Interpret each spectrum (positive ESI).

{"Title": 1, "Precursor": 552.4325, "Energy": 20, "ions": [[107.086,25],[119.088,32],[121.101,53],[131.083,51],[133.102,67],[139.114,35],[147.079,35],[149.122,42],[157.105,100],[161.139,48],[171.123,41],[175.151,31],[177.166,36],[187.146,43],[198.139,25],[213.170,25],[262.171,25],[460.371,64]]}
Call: By mass alone: 161.139 C6H17N4O+, 133.102 C10H13+, 121.101 C9H13+, 107.086 C8H11+. tR 322 s.

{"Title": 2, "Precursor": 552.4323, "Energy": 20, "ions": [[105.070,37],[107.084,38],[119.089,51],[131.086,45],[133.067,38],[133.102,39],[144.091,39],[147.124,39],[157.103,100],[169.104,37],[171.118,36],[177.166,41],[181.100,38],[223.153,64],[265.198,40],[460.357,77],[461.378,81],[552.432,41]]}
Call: By mass alone: 147.124 C5H15N4O+, 133.102 C10H13+, 131.086 C10H11+, 105.070 C8H9+. tR 325 s.

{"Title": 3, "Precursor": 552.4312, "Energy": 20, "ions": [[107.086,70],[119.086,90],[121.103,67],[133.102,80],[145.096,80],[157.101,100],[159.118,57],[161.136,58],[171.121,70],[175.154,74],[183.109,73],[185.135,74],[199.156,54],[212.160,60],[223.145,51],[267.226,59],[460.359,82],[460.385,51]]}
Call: By mass alone: 157.101 C12H13+, 145.096 C6H13N2O2+, 133.102 C10H13+, 119.086 C9H11+, 107.086 C8H11+. tR 327 s.

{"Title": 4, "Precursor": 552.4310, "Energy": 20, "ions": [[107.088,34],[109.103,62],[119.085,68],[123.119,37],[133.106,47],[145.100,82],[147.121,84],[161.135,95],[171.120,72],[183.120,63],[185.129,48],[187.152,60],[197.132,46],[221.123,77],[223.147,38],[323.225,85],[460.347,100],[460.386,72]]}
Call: By mass alone: 119.085 C9H11+. tR 323 s.

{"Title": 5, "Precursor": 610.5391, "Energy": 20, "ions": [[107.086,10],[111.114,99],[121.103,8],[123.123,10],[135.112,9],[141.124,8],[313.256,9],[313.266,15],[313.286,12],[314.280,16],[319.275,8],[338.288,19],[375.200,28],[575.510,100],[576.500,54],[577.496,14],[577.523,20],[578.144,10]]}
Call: Tentative composition C37H72NO5+. This scan alone may not settle the call. tR 311 s.

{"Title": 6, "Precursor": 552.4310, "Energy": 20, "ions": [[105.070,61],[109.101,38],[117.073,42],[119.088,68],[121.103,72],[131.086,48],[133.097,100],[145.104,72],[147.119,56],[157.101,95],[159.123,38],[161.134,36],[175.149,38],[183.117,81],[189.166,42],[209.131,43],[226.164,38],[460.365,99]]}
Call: By mass alone: 157.101 C12H13+, 131.086 C10H11+, 121.103 C9H13+, 109.101 C8H13+, 105.070 C8H9+. tR 324 s.

{"Title": 7, "Precursor": 654.6011, "Energy": 20, "ions": [[109.101,8,"C8H13+"],[135.127,6],[245.236,9],[262.252,41,"C18H32N+"],[263.227,16],[263.243,7],[280.248,14],[280.266,44],[299.270,7],[357.363,27],[618.576,10],[618.604,12],[619.547,10],[636.574,68],[636.597,100,"C40H78NO4+"],[637.594,63],[638.591,17],[654.595,35]]}
Call: Likely formula C40H79NO5 ([M+H]+, ion C40H80NO5+). This scan alone may not settle the call. tR 311 s.

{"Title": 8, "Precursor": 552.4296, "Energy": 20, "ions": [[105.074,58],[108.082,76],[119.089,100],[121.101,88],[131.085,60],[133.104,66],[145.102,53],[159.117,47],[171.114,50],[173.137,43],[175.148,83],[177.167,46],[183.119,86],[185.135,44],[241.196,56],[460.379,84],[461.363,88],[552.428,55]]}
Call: By mass alone: 159.117 C12H15+, 145.102 C11H13+, 131.085 C10H11+, 121.101 C9H13+. tR 329 s.

{"Title": 9, "Precursor": 885.5532, "Energy": 20, "ions": [[422.123,5],[547.236,60,"C33H31N4O4+"],[547.265,8],[548.223,52],[549.236,7,"C34H33N2O5+"],[579.269,6],[595.757,9],[606.262,10,"C36H36N3O6+"],[607.189,6],[607.254,100,"C35H35N4O6+"],[608.232,5],[608.264,26],[609.233,5],[609.269,13,"C35H37N4O6+"],[610.262,5],[857.519,7,"C53H69N4O6+"],[857.565,11],[885.560,82,"C55H73N4O6+ precursor"]]}
Call: Likely formula C55H72N4O6 ([M+H]+, ion C55H73N4O6+). Class: Tetrapyrroles and derivatives. This scan alone may not settle the call. tR 312 s.
Candidates for C55H72N4O6 [M+H]+, with the chance of each: C=CC1=C(C)C2=NC1=CC1=NC(=C(CC)C1=CO)C=c1[nH]c3c(c1C)C(=O)C(C(=O)OC)C=3C1=NC(=C2)C(C)C1CCC(=O)OCC=C(C)CCCC(C)CCCC(C)CCCC(C)C (30%); C=CC1=C(C)C2=NC1=CC1=NC(=CC3=NC4=C(C5=NC(=C2)C(C)C5CCC(=O)OCC=C(C)CCCC(C)CCCC(C)CCCC(C)C)C(O)(C(=O)OC)C(=O)C4=C3C)C(CC)=C1C (6%); C=CC1=C2C=C3N=C(C=c4[nH]c5c(c4C)C(=O)C(C(=O)OC)C=5C4=NC(=CC(=N2)C1=CO)C(C)C4CCC(=O)OCC=C(C)CCCC(C)CCCC(C)CCCC(C)C)C(CC)=C3C (3%); something else (61%)

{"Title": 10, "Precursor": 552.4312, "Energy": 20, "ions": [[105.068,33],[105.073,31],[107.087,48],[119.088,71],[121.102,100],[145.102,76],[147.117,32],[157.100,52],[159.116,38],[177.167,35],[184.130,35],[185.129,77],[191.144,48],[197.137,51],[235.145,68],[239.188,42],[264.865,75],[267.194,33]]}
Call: By mass alone: 147.117 C11H15+, 145.102 C11H13+, 121.102 C9H13+, 107.087 C8H11+. tR 327 s.

{"Title": 11, "Precursor": 885.5500, "Energy": 20, "ions": [[547.238,100,"C33H31N4O4+"],[548.234,27],[558.371,2],[575.231,3],[577.245,3],[579.242,5],[579.270,6,"C37H39O6+"],[580.276,6,"C35H38N3O5+"],[595.154,12],[606.244,13],[607.256,89,"C35H35N4O6+"],[608.257,37],[609.249,10],[610.266,2],[857.562,7,"C54H73N4O5+"],[858.556,3],[858.596,3],[885.550,97,"C55H73N4O6+ precursor"]]}
Call: Likely formula C55H72N4O6 ([M+H]+, ion C55H73N4O6+). tR 311 s.
Candidates for C55H72N4O6 [M+H]+, with the chance of each: C=CC1=C(C)C2=NC1=CC1=NC(=C(CC)C1=CO)C=c1[nH]c3c(c1C)C(=O)C(C(=O)OC)C=3C1=NC(=C2)C(C)C1CCC(=O)OCC=C(C)CCCC(C)CCCC(C)CCCC(C)C (30%); C=CC1=C(C)C2=NC1=CC1=NC(=CC3=NC4=C(C5=NC(=C2)C(C)C5CCC(=O)OCC=C(C)CCCC(C)CCCC(C)CCCC(C)C)C(O)(C(=O)OC)C(=O)C4=C3C)C(CC)=C1C (7%); C=CC1=C2C=C3N=C(C=c4[nH]c5c(c4C)C(=O)C(C(=O)OC)C=5C4=NC(=CC(=N2)C1=CO)C(C)C4CCC(=O)OCC=C(C)CCCC(C)CCCC(C)CCCC(C)C)C(CC)=C3C (4%); something else (59%)

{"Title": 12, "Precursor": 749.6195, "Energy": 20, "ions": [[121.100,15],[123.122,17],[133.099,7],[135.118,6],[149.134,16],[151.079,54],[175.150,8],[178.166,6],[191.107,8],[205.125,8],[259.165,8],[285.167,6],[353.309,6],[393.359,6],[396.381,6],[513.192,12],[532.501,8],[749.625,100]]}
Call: Tentative composition C53H81O2+. This scan alone may not settle the call. Much of the strong signal is not assigned to this ion. tR 327 s.

{"Title": 13, "Precursor": 844.6851, "Energy": 20, "ions": [[109.100,15],[110.102,10],[163.153,10],[245.230,8],[262.253,15,"C18H32N+"],[263.247,11],[281.268,15],[298.266,13],[659.568,36],[659.602,100],[660.569,14],[660.611,32,"C39H82NO6+"],[664.619,31,"C42H82NO4+"],[665.636,25],[682.608,70,"C45H80NO3+"],[682.648,13,"C46H84NO2+"],[683.600,16,"C45H79O4+"],[683.632,22,"C46H83O3+"]]}
Call: Tentative composition C48H94NO10+. tR 322 s.

{"Title": 14, "Precursor": 885.5532, "Energy": 20, "ions": [[272.027,5],[405.468,3],[547.207,11,"C35H31O6+"],[547.236,56,"C33H31N4O4+"],[548.207,4],[548.251,9,"C34H34N3O4+"],[549.248,5,"C33H33N4O4+"],[591.260,4],[606.225,15],[606.256,7,"C36H36N3O6+"],[607.251,100,"C35H35N4O6+"],[608.255,24],[608.304,4,"C38H42NO6+"],[609.272,4],[797.561,4],[857.554,4],[857.594,9],[885.548,43,"C55H73N4O6+ precursor"]]}
Call: Likely formula C55H72N4O6 ([M+H]+, ion C55H73N4O6+). Class: Tetrapyrroles and derivatives. This scan alone may not settle the call. tR 313 s.
Candidates for C55H72N4O6 [M+H]+, with the chance of each: C=CC1=C(C)C2=NC1=CC1=NC(=C(CC)C1=CO)C=c1[nH]c3c(c1C)C(=O)C(C(=O)OC)C=3C1=NC(=C2)C(C)C1CCC(=O)OCC=C(C)CCCC(C)CCCC(C)CCCC(C)C (30%); C=CC1=C(C)C2=NC1=CC1=NC(=CC3=NC4=C(C5=NC(=C2)C(C)C5CCC(=O)OCC=C(C)CCCC(C)CCCC(C)CCCC(C)C)C(O)(C(=O)OC)C(=O)C4=C3C)C(CC)=C1C (6%); C=CC1=C2C=C3N=C(C=c4[nH]c5c(c4C)C(=O)C(C(=O)OC)C=5C4=NC(=CC(=N2)C1=CO)C(C)C4CCC(=O)OCC=C(C)CCCC(C)CCCC(C)CCCC(C)C)C(CC)=C3C (3%); something else (61%)

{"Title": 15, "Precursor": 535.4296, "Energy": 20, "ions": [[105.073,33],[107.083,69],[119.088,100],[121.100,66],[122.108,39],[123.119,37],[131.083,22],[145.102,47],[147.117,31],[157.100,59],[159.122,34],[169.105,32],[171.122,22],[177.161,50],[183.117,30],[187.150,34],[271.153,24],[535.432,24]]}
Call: Tentative composition C40H55+. Much of the strong signal is not assigned to this ion. tR 328 s.

{"Title": 16, "Precursor": 844.6851, "Energy": 20, "ions": [[109.104,7],[135.117,14,"C10H15+"],[245.229,19],[280.269,18],[298.274,5,"C18H36NO2+"],[424.234,6,"C22H34NO7+"],[658.612,5],[659.597,43],[660.596,27],[660.630,7,"C43H82NO3+"],[664.616,100],[665.613,18,"C42H81O5+"],[665.649,5,"C43H85O4+"],[666.617,6],[682.611,52,"C45H80NO3+"],[682.640,54,"C42H84NO5+"],[683.634,47,"C46H83O3+"],[684.648,7,"C42H86NO5+"]]}
Call: Likely the lipid HexCer 42:1;O4 (C48H93NO10, [M+H]+). tR 322 s.

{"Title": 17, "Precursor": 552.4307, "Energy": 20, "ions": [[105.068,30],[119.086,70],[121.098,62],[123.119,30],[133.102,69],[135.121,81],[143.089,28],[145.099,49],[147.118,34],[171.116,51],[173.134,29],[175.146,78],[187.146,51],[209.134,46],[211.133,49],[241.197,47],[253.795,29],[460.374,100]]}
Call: By mass alone: 147.118 C11H15+, 133.102 C10H13+, 119.086 C9H11+. tR 320 s.

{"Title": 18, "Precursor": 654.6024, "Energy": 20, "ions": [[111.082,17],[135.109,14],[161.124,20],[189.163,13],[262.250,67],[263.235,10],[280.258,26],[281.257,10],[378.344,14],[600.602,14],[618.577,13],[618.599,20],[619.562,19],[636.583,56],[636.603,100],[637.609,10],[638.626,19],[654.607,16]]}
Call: Tentative composition C40H80NO5+. Much of the strong signal is not assigned to this ion. tR 313 s.

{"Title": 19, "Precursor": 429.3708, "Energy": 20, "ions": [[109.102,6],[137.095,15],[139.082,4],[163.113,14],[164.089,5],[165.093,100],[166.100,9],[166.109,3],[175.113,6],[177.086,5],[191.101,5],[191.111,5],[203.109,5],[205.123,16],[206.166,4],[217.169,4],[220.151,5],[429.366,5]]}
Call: The ion is C29H49O2+. tR 326 s.

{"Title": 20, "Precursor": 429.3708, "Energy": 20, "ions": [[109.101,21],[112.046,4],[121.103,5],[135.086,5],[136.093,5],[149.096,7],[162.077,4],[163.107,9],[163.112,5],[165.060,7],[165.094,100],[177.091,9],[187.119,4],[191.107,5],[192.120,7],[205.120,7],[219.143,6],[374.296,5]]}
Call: The ion is C29H49O2+. Much of the strong signal is not assigned to this ion. tR 324 s.

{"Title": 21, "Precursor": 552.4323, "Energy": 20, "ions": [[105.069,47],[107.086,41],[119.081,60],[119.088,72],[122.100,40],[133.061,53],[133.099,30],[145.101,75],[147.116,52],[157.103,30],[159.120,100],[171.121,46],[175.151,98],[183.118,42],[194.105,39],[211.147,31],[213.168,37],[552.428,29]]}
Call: By mass alone: 145.101 C11H13+, 119.081 C4H11N2O2+, 107.086 C8H11+. tR 326 s.

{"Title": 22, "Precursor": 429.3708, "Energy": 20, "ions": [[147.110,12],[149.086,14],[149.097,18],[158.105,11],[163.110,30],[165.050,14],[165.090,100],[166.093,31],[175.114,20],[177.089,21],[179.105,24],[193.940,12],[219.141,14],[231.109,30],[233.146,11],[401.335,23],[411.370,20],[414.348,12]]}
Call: Tentative composition C29H49O2+. Much of the strong signal is not assigned to this ion. tR 327 s.

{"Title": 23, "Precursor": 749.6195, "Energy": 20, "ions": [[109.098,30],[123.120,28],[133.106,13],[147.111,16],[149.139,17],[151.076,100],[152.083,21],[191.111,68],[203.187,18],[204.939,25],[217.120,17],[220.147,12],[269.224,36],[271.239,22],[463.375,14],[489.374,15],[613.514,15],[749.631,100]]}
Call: Tentative composition C53H81O2+. This scan alone may not settle the call. Much of the strong signal is not assigned to this ion. tR 328 s.

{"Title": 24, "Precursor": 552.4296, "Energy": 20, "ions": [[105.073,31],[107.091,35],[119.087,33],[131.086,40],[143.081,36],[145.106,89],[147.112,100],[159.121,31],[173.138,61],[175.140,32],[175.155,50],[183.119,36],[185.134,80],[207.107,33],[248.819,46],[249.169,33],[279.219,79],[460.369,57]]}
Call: By mass alone: 147.112 C6H15N2O2+, 131.086 C10H11+. tR 328 s.

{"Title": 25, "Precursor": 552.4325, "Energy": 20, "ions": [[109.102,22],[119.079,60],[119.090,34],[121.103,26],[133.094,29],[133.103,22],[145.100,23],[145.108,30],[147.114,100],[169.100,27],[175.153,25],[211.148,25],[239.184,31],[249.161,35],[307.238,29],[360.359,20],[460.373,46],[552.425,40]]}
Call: By mass alone: 109.102 C8H13+. tR 321 s.

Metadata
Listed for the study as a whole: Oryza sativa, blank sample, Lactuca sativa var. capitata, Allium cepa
Instrument: Waters Xevo G2 Q-Tof
Sample: tissue: leaf, stem; organism: Lactuca sativa var. crispa; growth med: soil (promix and vermiculite)
Dataset: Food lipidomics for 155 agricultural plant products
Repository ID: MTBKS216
